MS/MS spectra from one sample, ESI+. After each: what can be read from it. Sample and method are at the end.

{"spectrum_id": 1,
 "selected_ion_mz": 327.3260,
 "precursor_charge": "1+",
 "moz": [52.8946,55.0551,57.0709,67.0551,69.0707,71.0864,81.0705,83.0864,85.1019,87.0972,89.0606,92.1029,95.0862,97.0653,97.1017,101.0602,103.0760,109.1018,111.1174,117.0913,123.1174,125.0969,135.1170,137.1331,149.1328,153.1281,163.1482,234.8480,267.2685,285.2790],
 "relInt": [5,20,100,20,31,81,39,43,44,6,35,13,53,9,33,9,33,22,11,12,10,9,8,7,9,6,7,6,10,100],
 "label": ["","C4H7+","C4H9+","C5H7+","C5H9+","C5H11+","C6H9+","C6H11+","C6H13+","","","","C7H11+","C6H9O+","C7H13+","C5H9O2+","C5H11O2+","C8H13+","C8H15+","C6H13O2+","C9H15+","C8H13O+","C10H15+","C10H17+","C11H17+","C10H17O+","C12H19+","","",""]}
Interpretation: C21H43O2+; most likely C21H42O2 as [M+H]+. No structure assigned. Likely class: Fatty Acyls. (p = 0.98). It comes off at 2.2 min. Collision energy 30.

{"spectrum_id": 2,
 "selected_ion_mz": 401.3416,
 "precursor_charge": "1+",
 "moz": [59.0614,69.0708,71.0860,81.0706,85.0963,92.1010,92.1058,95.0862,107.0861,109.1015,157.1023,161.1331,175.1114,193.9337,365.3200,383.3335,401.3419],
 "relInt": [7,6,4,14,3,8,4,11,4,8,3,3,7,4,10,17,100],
 "label": ["","C5H9+","C5H11+","C6H9+","","","","C7H11+","C8H11+","C8H13+","C12H13+","C12H17+","","","","C27H43O+ loss of H2O","C27H45O2+ precursor"]}
Interpretation: [M+H]+ of C27H44O2; probably 7-Oxocholesterol, CC(C)CCCC(C)C1CCC2C3C(=O)C=C4CC(O)CCC4(C)C3CCC12C or a near isomer. Likely class: Steroids and steroid derivatives. (p = 0.71). It comes off at 2.2 min. Collision energy 30.
Possible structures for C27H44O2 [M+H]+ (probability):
- 7-Oxocholesterol, CC(C)CCCC(C)C1CCC2C3C(=O)C=C4CC(O)CCC4(C)C3CCC12C, p=0.42
- CC(C)CCCC(C)C1CCC2C3C(=O)C4OC45CCCCC5(C)C3CCC12C, p=0.06
- 7-Dehydrocholesterol 5,6-oxide, CC(C)CCCC(C)C1CCC2C3=CC4OC45CC(O)CCC5(C)C3CCC21C, p=0.04
- none of these, p=0.48

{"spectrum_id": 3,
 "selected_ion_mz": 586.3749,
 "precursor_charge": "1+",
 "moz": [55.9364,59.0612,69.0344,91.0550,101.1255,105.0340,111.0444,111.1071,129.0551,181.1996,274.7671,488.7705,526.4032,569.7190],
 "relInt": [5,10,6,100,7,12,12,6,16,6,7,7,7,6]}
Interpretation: Small ions: 129.0551 C6H9O3+, 111.0444 C6H7O2+, 91.0550 C7H7+, 69.0344 C4H5O+, 59.0612 C2H7N2+. It comes off at 2.2 min. Collision energy 30.

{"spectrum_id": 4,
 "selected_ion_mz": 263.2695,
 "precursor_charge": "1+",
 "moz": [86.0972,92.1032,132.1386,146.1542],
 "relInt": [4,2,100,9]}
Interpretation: Possibly a dimer of the ion at 132.1386. Small ions: 146.1542 C8H20NO+, 132.1386 C7H18NO+. It comes off at 2.2 min. Collision energy 30.

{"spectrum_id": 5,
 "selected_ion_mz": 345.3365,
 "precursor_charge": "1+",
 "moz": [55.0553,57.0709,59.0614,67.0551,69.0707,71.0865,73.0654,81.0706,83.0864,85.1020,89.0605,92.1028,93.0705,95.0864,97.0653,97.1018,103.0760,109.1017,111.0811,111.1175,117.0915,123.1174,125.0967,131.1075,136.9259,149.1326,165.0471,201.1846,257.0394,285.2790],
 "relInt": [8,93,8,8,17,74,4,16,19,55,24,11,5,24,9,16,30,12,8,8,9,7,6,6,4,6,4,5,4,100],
 "label": ["C4H7+","C4H9+","","C5H7+","C5H9+","C5H11+","","C6H9+","C6H11+","C6H13+","","","C7H9+","C7H11+","C6H9O+","C7H13+","C5H11O2+","C8H13+","C7H11O+","C8H15+","C6H13O2+","C9H15+","C8H13O+","C7H15O2+","","C11H17+","","","",""]}
Interpretation: Best ion formula, uncertain: C21H45O3+. This ion alone may not settle the call. (p = 0.86). It comes off at 2.2 min. Collision energy 30.

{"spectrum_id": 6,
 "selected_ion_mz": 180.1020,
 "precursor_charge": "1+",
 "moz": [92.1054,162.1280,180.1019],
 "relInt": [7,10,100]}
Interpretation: Best ion formula, uncertain: C10H14NO2+. It comes off at 2.2 min. Collision energy 30.

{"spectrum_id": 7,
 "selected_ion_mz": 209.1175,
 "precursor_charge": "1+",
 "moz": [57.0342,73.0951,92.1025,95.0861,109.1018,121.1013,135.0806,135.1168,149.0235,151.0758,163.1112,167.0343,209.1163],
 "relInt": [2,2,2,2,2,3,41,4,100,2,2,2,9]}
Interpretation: Composition C12H17O3+; not identified further. May be an in-source fragment. Some main peaks are unassigned, so the spectrum may be mixed. The spectrum may be mixed. It comes off at 2.2 min. Collision energy 30.

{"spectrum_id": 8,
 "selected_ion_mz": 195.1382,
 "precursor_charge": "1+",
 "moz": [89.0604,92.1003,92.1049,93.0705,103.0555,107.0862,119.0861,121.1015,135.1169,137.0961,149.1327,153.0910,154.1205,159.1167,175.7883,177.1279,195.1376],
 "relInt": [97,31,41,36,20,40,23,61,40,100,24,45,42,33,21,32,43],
 "label": ["","","","C7H9+","C8H7+ loss of C4H12O2","C8H11+ loss of C4H8O2","C9H11+ loss of C3H8O2","C9H13+ loss of C3H6O2","C10H15+ loss of C2H4O2","C9H13O+ loss of C3H6O","C11H17+ loss of CH2O2","C9H13O2+ loss of C3H6","","","","C12H17O+ loss of H2O","C12H19O2+ precursor"]}
Interpretation: C12H19O2+; most likely C12H18O2 as [M+H]+. No structure assigned. (p = 0.82) The spectrum may be mixed. It comes off at 2.2 min. Collision energy 30.
Possible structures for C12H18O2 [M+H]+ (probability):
- C=C(C)C1CC=C(C)C(OC(C)=O)C1, p=0.22
- none of these, p=0.78

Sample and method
Organism: Homo sapiens
Mass spectrometer: Thermo Q Exactive Orbitrap
Method: positive ion mode, C18 reversed phase
Material: melanoma cells
Extract: methanol
Strain: A375
Run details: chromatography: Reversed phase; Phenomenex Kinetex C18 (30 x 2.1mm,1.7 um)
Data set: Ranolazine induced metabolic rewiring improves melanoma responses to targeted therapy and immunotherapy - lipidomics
